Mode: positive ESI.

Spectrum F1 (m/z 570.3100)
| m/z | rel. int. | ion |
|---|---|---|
| 299.2364 | 999 | C21H31O+ |
| 281.2258 | 739 | C21H29+ |
| 510.2904 | 408 | C27H44NO6S+ |
| 317.2472 | 344 | C21H33O2+ |
| 61.0401 | 336 |  |
| 412.3203 | 310 | C27H42NO2+ |
| 255.2097 | 259 | C19H27+ |
| 161.1324 | 254 | C12H17+ |
| 81.0699 | 247 | C6H9+ |
| 570.3106 | 241 | precursor |
| 95.0855 | 125 | C7H11+ |
| 141.0182 | 121 | C6H5O4+ |
| 353.1771 | 109 | C19H29O4S+ |
| 133.1011 | 106 | C10H13+ |
| 121.1012 | 105 | C9H13+ |
| 70.0653 | 95 | C4H8N+ |
| 492.2789 | 94 | C27H42NO5S+ |
| 165.0917 | 87 | C10H13O2+ |
| 159.1163 | 84 | C12H15+ |
| 145.1012 | 83 | C11H13+ |
| 273.2205 | 83 | C19H29O+ |
| 135.1163 | 77 | C10H15+ |
| 233.8122 | 70 |  |
| 151.1113 | 65 | C10H15O+ |
| 214.9649 | 64 |  |
| 144.0661 | 61 | C6H10NO3+ |
| 173.1325 | 60 | C13H17+ |
| 404.1336 | 59 |  |
| 109.1009 | 55 | C8H13+ |
| 171.1160 | 52 | C13H15+ |
| 169.1145 | 51 |  |
What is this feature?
C29H48NO8S+; most likely C29H47NO8S as [M+H]+. No structure assigned. Class: Steroids and steroid derivatives. This scan alone may not settle the call. Confidence 0.87. Elutes at 4.0 min.

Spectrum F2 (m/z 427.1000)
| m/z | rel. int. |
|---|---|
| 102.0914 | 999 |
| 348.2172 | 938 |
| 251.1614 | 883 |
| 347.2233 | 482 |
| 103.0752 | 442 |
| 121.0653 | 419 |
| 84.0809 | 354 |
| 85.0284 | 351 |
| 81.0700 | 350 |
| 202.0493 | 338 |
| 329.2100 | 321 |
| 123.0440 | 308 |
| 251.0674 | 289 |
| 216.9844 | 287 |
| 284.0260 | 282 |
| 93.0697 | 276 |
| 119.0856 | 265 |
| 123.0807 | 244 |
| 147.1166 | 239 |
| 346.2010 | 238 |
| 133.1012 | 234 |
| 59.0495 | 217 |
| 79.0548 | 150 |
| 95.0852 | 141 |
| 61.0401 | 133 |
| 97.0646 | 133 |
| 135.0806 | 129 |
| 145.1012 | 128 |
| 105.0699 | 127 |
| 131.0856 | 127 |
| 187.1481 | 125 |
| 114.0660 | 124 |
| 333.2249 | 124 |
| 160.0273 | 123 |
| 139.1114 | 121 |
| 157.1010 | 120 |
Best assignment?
Neutral losses: C6H8O6 to 251.0674. Small ions: 157.1010 C12H13+, 147.1166 C11H15+, 145.1012 C11H13+, 135.0806 C9H11O+, 133.1012 C10H13+, 131.0856 C10H11+, 123.0807 C8H11O+, 123.0440 C7H7O2+, 121.0653 C8H9O+, 119.0856 C9H11+, 114.0660 C4H8N3O+, 105.0699 C8H9+, 103.0752 C5H11O2+, 102.0914 C5H12NO+, 97.0646 C6H9O+, 95.0852 C7H11+, 93.0697 C7H9+, 85.0284 C4H5O2+, 84.0809 C5H10N+, 81.0700 C6H9+, 79.0548 C6H7+, 59.0495 C3H7O+. Often a marker: 84.0809 (lysine or pipecolate immonium); isomers are possible. No confident formula. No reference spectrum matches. Elutes at 4.0 min.

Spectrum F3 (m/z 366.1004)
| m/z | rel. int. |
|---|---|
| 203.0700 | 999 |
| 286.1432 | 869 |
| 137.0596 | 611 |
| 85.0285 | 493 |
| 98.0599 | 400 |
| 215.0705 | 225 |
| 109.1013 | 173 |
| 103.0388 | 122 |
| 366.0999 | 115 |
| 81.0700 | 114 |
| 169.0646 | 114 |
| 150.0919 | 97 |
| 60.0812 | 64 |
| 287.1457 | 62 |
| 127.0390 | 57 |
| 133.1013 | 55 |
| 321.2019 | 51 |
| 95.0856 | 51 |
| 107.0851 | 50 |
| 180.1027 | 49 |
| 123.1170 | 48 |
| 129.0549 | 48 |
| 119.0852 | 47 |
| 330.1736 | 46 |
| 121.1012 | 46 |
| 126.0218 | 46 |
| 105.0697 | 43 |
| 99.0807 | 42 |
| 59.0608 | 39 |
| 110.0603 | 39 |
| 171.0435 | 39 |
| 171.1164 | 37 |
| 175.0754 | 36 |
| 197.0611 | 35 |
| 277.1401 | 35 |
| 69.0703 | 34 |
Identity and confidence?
Neutral losses: SO3 to 286.1432. Tentative formulas, best first: C17H20NO6S+ 0.83. If C17H20NO6S+: peaks explained: 286.1432 C17H20NO3+, 215.0705 C13H11O3+, 203.0700 C12H11O3+, 180.1027 C10H14NO2+, 169.0646 C12H9O+, 150.0919 C9H12NO+, 137.0596 C8H9O2+, 133.1013 C10H13+, 129.0549 C6H9O3+, 127.0390 C6H7O3+, 126.0218 C2H8NO3S+, 123.1170 C9H15+, 121.1012 C9H13+, 119.0852 C9H11+, 109.1013 C8H13+, 107.0851 C8H11+, 105.0697 C8H9+, 103.0388 C4H7O3+, 99.0807 C6H11O+, 98.0599 C5H8NO+, 95.0856 C7H11+, 85.0285 C4H5O2+, 81.0700 C6H9+, 60.0812 C3H10N+. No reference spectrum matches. Elutes at 4.1 min.

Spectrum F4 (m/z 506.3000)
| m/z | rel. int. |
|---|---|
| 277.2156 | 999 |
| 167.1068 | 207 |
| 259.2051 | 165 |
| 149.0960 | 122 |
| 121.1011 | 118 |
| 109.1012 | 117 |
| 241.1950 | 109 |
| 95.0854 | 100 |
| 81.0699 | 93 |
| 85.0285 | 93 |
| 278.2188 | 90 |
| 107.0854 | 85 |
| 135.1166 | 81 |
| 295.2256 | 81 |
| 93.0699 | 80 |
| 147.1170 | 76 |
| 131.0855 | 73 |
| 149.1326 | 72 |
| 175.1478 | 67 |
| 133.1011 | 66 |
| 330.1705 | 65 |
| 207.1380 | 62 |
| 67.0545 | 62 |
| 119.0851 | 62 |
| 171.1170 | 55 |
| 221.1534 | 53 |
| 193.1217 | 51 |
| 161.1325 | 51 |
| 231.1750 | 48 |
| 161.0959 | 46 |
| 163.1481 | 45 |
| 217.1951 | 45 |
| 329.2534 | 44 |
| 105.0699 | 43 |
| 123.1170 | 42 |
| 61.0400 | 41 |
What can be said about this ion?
Small ions: 171.1170 C13H15+, 161.1325 C12H17+, 149.1326 C11H17+, 149.0960 C10H13O+, 147.1170 C11H15+, 135.1166 C10H15+, 133.1011 C10H13+, 131.0855 C10H11+, 121.1011 C9H13+, 119.0851 C9H11+, 109.1012 C8H13+, 107.0854 C8H11+, 95.0854 C7H11+, 93.0699 C7H9+, 85.0285 C4H5O2+, 81.0699 C6H9+, 67.0545 C5H7+. Tentative formulas, best first: C30H40N3O4+ 0.24. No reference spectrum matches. Elutes at 4.2 min.

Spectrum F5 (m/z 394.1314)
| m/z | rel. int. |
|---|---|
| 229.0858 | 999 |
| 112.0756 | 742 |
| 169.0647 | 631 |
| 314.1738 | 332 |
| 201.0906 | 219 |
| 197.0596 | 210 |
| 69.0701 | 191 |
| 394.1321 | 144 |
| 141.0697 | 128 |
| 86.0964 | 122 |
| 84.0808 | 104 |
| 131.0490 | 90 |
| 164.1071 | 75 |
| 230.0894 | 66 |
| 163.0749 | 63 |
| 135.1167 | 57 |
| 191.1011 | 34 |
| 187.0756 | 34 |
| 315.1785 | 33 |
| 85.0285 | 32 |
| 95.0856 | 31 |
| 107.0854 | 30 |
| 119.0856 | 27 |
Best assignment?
Neutral losses: SO3 to 314.1738. Tentative formulas, best first: C19H24NO6S+ 0.84. If C19H24NO6S+: fragment formulas: 314.1738 C19H24NO3+, 229.0858 C14H13O3+, 201.0906 C13H13O2+, 197.0596 C13H9O2+, 169.0647 C12H9O+, 164.1071 C10H14NO+, 163.0749 C10H11O2+, 141.0697 C11H9+, 135.1167 C10H15+, 131.0490 C9H7O+, 112.0756 C6H10NO+, 86.0964 C5H12N+, 84.0808 C5H10N+, 69.0701 C5H9+. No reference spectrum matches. Elutes at 4.3 min.

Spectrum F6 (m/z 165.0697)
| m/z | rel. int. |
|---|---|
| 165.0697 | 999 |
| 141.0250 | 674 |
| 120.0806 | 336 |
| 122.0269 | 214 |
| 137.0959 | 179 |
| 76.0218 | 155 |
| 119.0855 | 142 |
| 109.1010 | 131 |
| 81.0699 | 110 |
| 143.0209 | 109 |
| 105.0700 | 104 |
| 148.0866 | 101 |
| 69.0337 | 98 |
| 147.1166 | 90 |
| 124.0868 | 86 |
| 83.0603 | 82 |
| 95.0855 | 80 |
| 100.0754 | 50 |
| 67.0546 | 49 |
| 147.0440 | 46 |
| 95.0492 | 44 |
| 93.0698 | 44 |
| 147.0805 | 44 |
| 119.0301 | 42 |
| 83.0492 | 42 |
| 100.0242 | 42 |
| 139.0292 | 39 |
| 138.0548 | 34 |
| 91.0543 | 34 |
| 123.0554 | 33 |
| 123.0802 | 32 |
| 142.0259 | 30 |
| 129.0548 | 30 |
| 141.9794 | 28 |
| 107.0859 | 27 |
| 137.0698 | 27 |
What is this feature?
No confident formula. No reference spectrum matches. Elutes at 4.4 min.

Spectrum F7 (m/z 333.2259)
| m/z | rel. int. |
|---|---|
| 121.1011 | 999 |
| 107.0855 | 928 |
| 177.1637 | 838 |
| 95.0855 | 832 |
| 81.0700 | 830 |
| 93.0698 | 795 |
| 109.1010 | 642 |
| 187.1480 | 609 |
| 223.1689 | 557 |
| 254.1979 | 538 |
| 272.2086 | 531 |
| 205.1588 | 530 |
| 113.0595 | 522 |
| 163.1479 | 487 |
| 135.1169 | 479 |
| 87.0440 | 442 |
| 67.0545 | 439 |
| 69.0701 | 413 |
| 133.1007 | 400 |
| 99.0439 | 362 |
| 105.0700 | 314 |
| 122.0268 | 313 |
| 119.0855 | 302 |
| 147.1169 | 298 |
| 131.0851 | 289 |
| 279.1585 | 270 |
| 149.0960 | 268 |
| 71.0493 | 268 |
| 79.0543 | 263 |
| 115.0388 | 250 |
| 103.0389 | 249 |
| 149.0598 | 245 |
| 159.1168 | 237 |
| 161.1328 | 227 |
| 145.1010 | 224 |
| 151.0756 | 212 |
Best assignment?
Small ions: 163.1479 C12H19+, 161.1328 C12H17+, 159.1168 C12H15+, 149.0960 C10H13O+, 147.1169 C11H15+, 145.1010 C11H13+, 135.1169 C10H15+, 133.1007 C10H13+, 131.0851 C10H11+, 121.1011 C9H13+, 119.0855 C9H11+, 115.0388 C5H7O3+, 113.0595 C6H9O2+, 109.1010 C8H13+, 107.0855 C8H11+, 105.0700 C8H9+, 103.0389 C4H7O3+, 99.0439 C5H7O2+, 95.0855 C7H11+, 93.0698 C7H9+, 87.0440 C4H7O2+, 81.0700 C6H9+, 79.0543 C6H7+, 71.0493 C4H7O+, 69.0701 C5H9+, 67.0545 C5H7+. Tentative formulas, best first: C17H33O6+ 0.33. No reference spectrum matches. Elutes at 4.4 min.

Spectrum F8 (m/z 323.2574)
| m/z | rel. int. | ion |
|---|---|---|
| 81.0699 | 999 | C6H9+ |
| 95.0854 | 997 | C7H11+ |
| 287.1639 | 832 |  |
| 109.1009 | 629 | C8H13+ |
| 93.0698 | 594 | C7H9+ |
| 107.0854 | 559 | C8H11+ |
| 305.1742 | 549 |  |
| 123.1165 | 549 | C9H15+ |
| 119.0854 | 510 | C9H11+ |
| 133.1013 | 487 | C10H13+ |
| 161.0962 | 477 | C11H13O+ |
| 121.1012 | 471 | C9H13+ |
| 69.0703 | 453 | C5H9+ |
| 135.1167 | 413 | C10H15+ |
| 131.0854 | 349 | C10H11+ |
| 167.0703 | 348 | C9H11O3+ |
| 67.0545 | 343 | C5H7+ |
| 83.0856 | 342 | C6H11+ |
| 175.1125 | 329 | C12H15O+ |
| 123.0803 | 328 | C8H11O+ |
| 137.0957 | 310 | C9H13O+ |
| 259.1682 | 309 |  |
| 159.1165 | 197 | C12H15+ |
| 269.1556 | 194 |  |
| 241.1590 | 189 |  |
| 145.1012 | 188 | C11H13+ |
| 105.0698 | 187 | C8H9+ |
| 152.0318 | 183 |  |
| 169.0589 | 181 |  |
| 263.1625 | 181 |  |
| 61.0400 | 176 |  |
| 79.0546 | 175 | C6H7+ |
| 177.1275 | 174 | C12H17O+ |
| 55.0547 | 169 | C4H7+ |
| 149.1323 | 168 | C11H17+ |
| 207.1013 | 164 |  |
Which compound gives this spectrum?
C20H35O3+; most likely C20H34O3 as [M+H]+. No structure assigned. Confidence 0.84. Elutes at 4.5 min.

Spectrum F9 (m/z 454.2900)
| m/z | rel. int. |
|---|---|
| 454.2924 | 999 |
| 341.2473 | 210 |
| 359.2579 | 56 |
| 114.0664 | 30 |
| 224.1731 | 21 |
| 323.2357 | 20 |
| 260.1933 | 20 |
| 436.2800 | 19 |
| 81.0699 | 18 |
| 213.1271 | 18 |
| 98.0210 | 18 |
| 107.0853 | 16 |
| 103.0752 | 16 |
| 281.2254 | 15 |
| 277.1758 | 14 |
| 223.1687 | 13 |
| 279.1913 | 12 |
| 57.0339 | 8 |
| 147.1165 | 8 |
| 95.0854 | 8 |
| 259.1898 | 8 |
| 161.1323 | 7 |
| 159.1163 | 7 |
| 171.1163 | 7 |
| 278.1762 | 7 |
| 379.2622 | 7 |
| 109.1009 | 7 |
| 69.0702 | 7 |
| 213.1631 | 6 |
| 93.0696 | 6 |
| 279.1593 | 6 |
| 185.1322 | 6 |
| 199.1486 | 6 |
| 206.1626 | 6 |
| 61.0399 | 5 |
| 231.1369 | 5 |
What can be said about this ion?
Tentative formulas, best first: C23H40N3O6+ 0.81. Top candidate: [M+H]+ of C23H39N3O6. If C23H40N3O6+: assigned ions: 436.2800 C23H38N3O5+, 281.2254 C21H29+, 279.1913 C12H27N2O5+, 277.1758 C12H25N2O5+, 223.1687 C14H23O2+, 213.1271 C15H17O+, 114.0664 C4H8N3O+, 107.0853 C8H11+, 103.0752 C5H11O2+, 81.0699 C6H9+. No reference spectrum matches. Elutes at 4.6 min.

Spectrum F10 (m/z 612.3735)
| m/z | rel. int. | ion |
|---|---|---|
| 414.2999 | 999 | C26H40NO3+ |
| 339.2666 | 237 | C24H35O+ |
| 321.2577 | 158 | C24H33+ |
| 415.3039 | 110 |  |
| 76.0396 | 99 | C2H6NO2+ |
| 381.3162 | 52 | C27H41O+ |
| 215.1800 | 44 | C16H23+ |
| 211.1475 | 37 |  |
| 203.1435 | 36 |  |
| 109.1013 | 35 |  |
| 135.1169 | 35 |  |
| 81.0700 | 34 |  |
| 227.1797 | 34 |  |
| 201.1638 | 32 |  |
| 121.1010 | 32 |  |
| 93.0702 | 31 |  |
| 339.0407 | 30 |  |
| 163.1497 | 30 |  |
| 432.3103 | 30 |  |
| 159.1172 | 30 |  |
| 107.0852 | 29 |  |
| 551.5717 | 29 |  |
| 419.3105 | 29 |  |
| 340.2700 | 29 |  |
| 158.0816 | 28 |  |
| 119.0854 | 28 |  |
| 440.7930 | 28 |  |
| 180.1022 | 28 |  |
| 149.1322 | 27 |  |
| 382.3171 | 27 |  |
| 439.8550 | 27 |  |
| 261.7995 | 25 |  |
| 292.1868 | 25 |  |
| 300.0390 | 24 |  |
Best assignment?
Tentatively CC(CCC(=O)NCC(=O)O)C1CCC2C3CCC4CC(OC5OC(CO)C(O)C(O)C5O)CCC4(C)C3CC(O)C12C or a related isomer (C32H53NO10, [M+H]+). Class: Steroids and steroid derivatives. Confidence 0.51. Elutes at 4.6 min.
Possible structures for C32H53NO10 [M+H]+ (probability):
- 33% CC(CCC(=O)NCC(=O)O)C1CCC2C3CCC4CC(OC5OC(CO)C(O)C(O)C5O)CCC4(C)C3CC(O)C12C
- 67% other

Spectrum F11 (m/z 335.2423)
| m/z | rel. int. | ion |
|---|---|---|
| 197.1899 | 999 | C13H25O+ |
| 95.0855 | 623 | C7H11+ |
| 81.0700 | 587 | C6H9+ |
| 109.1012 | 571 | C8H13+ |
| 189.1638 | 507 | C14H21+ |
| 207.1743 | 460 | C14H23O+ |
| 225.1848 | 428 | C14H25O2+ |
| 123.1169 | 380 | C9H15+ |
| 299.2359 | 324 |  |
| 69.0701 | 305 | C5H9+ |
| 97.1012 | 282 | C7H13+ |
| 133.1012 | 234 | C10H13+ |
| 135.1166 | 232 | C10H15+ |
| 67.0545 | 229 | C5H7+ |
| 107.0853 | 219 | C8H11+ |
| 147.1167 | 219 | C11H15+ |
| 119.0853 | 206 | C9H11+ |
| 179.1795 | 204 | C13H23+ |
| 83.0857 | 187 | C6H11+ |
| 281.2255 | 184 |  |
| 121.1006 | 178 | C9H13+ |
| 161.1326 | 170 | C12H17+ |
| 118.0321 | 158 |  |
| 149.1326 | 140 | C11H17+ |
| 105.0698 | 132 | C8H9+ |
| 76.0219 | 132 |  |
| 93.0700 | 128 | C7H9+ |
| 146.0272 | 120 |  |
| 153.1273 | 118 | C10H17O+ |
| 55.0547 | 110 | C4H7+ |
| 103.0387 | 109 | C4H7O3+ |
| 137.0959 | 107 | C9H13O+ |
| 71.0496 | 105 | C4H7O+ |
| 57.0341 | 100 | C3H5O+ |
| 163.1479 | 91 | C12H19+ |
| 175.1479 | 65 | C13H19+ |
Best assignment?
Best ion formula, uncertain: C17H35O6+. Confidence 0.57. Elutes at 4.7 min.

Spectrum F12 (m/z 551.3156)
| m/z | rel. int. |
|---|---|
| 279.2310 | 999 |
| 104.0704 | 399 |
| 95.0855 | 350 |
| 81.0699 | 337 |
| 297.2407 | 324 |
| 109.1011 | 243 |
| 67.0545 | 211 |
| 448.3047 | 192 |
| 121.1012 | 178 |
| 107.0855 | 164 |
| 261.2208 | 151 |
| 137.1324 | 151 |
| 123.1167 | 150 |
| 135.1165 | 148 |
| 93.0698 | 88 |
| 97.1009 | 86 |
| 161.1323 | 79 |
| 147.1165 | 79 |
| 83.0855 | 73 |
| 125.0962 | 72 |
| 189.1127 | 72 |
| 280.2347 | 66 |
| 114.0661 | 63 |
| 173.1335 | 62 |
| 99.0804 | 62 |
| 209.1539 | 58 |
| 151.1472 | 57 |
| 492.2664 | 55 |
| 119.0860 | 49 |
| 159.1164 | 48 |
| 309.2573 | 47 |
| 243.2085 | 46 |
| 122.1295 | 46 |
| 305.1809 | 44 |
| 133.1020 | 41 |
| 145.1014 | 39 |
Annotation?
Small ions: 161.1323 C12H17+, 147.1165 C11H15+, 137.1324 C10H17+, 135.1165 C10H15+, 125.0962 C8H13O+, 123.1167 C9H15+, 121.1012 C9H13+, 114.0661 C4H8N3O+, 109.1011 C8H13+, 107.0855 C8H11+, 104.0704 C4H10NO2+, 99.0804 C6H11O+, 97.1009 C7H13+, 95.0855 C7H11+, 93.0698 C7H9+, 83.0855 C6H11+, 81.0699 C6H9+, 67.0545 C5H7+. Tentative formulas, best first: C25H47N2O11+ 0.21. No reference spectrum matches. Elutes at 4.8 min.

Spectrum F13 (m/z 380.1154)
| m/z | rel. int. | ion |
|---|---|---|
| 112.0756 | 999 | C6H10NO+ |
| 215.0700 | 670 | C13H11O3+ |
| 300.1589 | 465 | C18H22NO3+ |
| 169.0645 | 453 | C12H9O+ |
| 69.0701 | 277 | C5H9+ |
| 197.0593 | 220 | C13H9O2+ |
| 114.0663 | 201 |  |
| 287.2209 | 201 |  |
| 84.0808 | 184 | C5H10N+ |
| 187.0758 | 169 | C12H11O2+ |
| 86.0965 | 159 | C5H12N+ |
| 164.1065 | 138 | C10H14NO+ |
| 380.1167 | 138 | precursor |
| 141.0695 | 87 | C11H9+ |
| 121.1008 | 75 | C9H13+ |
| 162.1122 | 56 | C7H16NO3+ |
| 163.1484 | 55 | C12H19+ |
| 81.0699 | 47 | C6H9+ |
| 173.0600 | 45 | C11H9O2+ |
| 135.1172 | 44 | C10H15+ |
| 109.1013 | 43 | C8H13+ |
| 177.0186 | 42 | C9H5O4+ |
| 85.0283 | 39 |  |
| 255.7674 | 38 |  |
| 119.0854 | 38 |  |
| 203.7811 | 37 |  |
| 253.1953 | 36 |  |
| 83.0853 | 32 |  |
| 155.1434 | 32 |  |
| 107.0853 | 31 |  |
| 113.0793 | 30 |  |
| 54.9254 | 29 |  |
Annotation?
Best ion formula, uncertain: C18H22NO6S+. Confidence 0.72. Elutes at 4.8 min.
Possible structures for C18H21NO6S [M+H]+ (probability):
- 5% O=C(C=CC=CC=Cc1ccc(OS(=O)(=O)O)c(O)c1)N1CCCCC1 (in silico)
- 5% O=C(C=CC=CC=Cc1ccc(O)c(OS(=O)(=O)O)c1)N1CCCCC1 (in silico)
- 90% other

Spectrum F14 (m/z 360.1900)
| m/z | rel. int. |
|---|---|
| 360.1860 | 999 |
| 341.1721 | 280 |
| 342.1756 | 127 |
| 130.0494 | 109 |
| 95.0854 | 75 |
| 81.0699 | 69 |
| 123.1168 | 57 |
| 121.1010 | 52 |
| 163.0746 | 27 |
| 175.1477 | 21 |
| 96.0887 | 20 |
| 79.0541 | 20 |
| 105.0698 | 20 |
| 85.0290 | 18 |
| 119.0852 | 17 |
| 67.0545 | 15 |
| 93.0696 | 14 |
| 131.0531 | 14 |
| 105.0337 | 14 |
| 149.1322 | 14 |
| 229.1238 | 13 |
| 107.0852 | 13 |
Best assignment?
Small ions: 130.0494 C5H8NO3+, 123.1168 C9H15+, 121.1010 C9H13+, 119.0852 C9H11+, 105.0698 C8H9+, 95.0854 C7H11+, 93.0696 C7H9+, 85.0290 C4H5O2+, 81.0699 C6H9+, 79.0541 C6H7+, 67.0545 C5H7+. No confident formula. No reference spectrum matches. Elutes at 4.9 min.

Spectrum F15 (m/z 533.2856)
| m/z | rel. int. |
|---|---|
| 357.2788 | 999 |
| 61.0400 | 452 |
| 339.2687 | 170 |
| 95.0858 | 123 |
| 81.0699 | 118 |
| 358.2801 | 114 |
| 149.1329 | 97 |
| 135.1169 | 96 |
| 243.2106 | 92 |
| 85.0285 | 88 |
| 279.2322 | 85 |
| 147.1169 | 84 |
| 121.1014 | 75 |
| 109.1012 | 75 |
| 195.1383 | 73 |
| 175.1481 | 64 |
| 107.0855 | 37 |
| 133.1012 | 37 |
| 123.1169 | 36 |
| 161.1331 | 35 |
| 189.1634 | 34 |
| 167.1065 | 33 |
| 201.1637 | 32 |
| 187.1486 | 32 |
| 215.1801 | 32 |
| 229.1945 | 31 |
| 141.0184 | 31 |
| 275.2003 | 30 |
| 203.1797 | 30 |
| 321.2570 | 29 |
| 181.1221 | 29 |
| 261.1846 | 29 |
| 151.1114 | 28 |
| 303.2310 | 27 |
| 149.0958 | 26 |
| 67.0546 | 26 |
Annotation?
Tentative formulas, best first: C28H41N2O8+ 0.60. If C28H41N2O8+: fragments: 357.2788 C24H37O2+, 339.2687 C24H35O+, 279.2322 C18H31O2+, 243.2106 C18H27+, 195.1383 C12H19O2+, 175.1481 C13H19+, 149.1329 C11H17+, 147.1169 C11H15+, 135.1169 C10H15+, 121.1014 C9H13+, 109.1012 C8H13+, 95.0858 C7H11+, 85.0285 C4H5O2+, 81.0699 C6H9+. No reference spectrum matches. Elutes at 5.0 min.

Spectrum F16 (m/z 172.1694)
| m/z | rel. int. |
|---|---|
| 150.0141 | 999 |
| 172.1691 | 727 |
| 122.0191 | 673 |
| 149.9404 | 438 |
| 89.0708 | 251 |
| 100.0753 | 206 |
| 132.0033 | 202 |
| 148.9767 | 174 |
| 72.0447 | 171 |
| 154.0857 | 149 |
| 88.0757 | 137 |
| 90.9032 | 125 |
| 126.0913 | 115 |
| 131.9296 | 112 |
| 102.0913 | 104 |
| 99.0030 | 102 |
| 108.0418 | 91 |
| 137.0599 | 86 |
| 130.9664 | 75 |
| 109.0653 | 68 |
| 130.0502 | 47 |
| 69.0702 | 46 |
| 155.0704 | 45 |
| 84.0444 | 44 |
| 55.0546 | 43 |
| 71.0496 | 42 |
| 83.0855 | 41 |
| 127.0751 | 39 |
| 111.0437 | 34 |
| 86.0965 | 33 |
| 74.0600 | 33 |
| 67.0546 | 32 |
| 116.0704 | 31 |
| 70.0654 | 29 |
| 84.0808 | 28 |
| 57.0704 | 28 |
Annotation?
C10H22NO+; most likely C10H21NO as [M+H]+. No structure assigned. Some main peaks are unassigned, so the spectrum may be mixed. Elutes at 5.1 min.

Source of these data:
Organism: Homo sapiens
Instrument: Q Exactive
Preparation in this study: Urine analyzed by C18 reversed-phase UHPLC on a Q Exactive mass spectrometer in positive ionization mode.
Method: C18 RP-UHPLC positive mode, Q Exactive
Clinical group: healthy
Material: urine
Project: SEED Grants - - Urine
Keywords: GNPS, Urine, SEED Grants, Metabolomics
